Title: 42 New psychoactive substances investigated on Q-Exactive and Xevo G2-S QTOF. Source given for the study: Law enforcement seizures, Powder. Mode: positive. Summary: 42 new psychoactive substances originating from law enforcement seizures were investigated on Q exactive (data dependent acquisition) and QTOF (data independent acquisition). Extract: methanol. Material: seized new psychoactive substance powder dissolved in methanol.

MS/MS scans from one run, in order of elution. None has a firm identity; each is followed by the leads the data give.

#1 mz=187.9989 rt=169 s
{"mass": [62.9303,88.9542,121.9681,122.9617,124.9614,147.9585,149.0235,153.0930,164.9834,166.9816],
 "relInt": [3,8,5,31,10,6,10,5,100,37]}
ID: Likely inorganic or metal-containing ion.

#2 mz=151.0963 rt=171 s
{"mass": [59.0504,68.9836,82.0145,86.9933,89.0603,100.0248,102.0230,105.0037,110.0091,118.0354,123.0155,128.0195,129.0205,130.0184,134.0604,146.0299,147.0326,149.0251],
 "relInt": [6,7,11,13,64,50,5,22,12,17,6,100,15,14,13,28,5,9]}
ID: The ion is C6H15O4+. Much of the strong signal is not assigned to this ion.

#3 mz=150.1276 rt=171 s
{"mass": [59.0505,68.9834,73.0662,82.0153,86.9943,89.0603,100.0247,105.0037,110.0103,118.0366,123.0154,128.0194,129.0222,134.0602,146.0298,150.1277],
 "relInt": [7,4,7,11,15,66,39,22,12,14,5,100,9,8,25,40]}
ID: No confident match or formula.

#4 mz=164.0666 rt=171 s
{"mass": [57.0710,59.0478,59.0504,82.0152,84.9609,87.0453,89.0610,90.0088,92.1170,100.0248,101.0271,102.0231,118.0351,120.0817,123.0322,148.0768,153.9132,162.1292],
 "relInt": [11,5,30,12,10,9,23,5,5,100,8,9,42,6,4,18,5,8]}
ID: Likely magnesium adduct ion: MgC6H10N3O+. This scan alone may not settle the call.

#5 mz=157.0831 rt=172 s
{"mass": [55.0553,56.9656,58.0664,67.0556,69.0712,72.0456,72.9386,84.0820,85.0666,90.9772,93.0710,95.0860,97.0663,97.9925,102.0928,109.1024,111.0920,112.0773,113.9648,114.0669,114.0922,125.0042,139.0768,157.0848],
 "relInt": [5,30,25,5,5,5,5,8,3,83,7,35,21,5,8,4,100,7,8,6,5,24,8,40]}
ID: Unassigned.

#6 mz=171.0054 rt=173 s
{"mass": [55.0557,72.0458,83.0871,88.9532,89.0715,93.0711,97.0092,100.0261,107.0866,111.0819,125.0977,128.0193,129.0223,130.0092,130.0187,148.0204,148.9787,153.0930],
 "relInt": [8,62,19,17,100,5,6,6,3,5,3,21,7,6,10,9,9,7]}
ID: No annotation.

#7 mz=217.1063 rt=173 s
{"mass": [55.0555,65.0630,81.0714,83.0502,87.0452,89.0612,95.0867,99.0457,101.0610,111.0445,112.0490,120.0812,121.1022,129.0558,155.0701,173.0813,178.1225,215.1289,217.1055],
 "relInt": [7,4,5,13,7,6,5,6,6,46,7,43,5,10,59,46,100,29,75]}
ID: By mass alone: 120.0812 C8H10N+, 89.0612 C4H9O2+, 87.0452 C4H7O2+, 55.0555 C4H7+. Often a marker: 120.0812 (phenylalanine immonium); isomers are possible. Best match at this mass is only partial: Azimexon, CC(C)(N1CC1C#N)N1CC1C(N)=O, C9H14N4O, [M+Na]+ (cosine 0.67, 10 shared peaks).

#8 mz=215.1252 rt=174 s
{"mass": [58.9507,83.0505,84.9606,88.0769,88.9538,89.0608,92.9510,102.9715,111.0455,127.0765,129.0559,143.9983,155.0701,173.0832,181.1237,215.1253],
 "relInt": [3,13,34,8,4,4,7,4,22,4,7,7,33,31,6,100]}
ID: By mass alone: 89.0608 C4H9O2+.

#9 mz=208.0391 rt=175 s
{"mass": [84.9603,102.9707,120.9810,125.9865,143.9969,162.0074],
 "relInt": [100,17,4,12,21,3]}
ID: Likely calcium adduct ion: CaC7H10N3O2+.

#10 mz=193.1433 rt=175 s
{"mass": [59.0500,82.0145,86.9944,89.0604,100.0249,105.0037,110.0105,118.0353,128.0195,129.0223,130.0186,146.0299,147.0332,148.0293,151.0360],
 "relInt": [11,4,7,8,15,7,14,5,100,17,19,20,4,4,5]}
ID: By mass alone: 89.0604 C4H9O2+, 59.0500 C3H7O+.

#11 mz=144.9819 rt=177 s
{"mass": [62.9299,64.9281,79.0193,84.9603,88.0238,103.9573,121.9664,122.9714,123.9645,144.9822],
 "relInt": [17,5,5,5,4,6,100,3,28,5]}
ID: Likely inorganic or metal-containing ion.

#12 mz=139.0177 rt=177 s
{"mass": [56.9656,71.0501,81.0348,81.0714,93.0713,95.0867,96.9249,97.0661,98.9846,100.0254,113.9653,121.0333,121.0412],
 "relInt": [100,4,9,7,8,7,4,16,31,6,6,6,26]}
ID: Likely calcium adduct ion: CaC4H7N2O+. This scan alone may not settle the call.

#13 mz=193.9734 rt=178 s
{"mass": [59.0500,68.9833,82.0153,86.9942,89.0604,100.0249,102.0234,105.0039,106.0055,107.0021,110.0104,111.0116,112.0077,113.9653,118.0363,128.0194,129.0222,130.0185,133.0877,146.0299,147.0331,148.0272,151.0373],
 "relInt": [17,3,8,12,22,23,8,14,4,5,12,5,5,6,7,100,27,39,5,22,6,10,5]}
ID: No annotation.

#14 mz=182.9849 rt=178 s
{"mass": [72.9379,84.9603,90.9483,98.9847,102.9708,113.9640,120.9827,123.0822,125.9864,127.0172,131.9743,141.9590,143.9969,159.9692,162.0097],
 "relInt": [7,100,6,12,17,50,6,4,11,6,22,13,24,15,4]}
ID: Likely inorganic or metal-containing ion.

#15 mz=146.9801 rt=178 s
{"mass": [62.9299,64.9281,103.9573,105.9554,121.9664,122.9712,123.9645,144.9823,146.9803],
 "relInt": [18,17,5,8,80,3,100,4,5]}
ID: Likely inorganic or metal-containing ion.
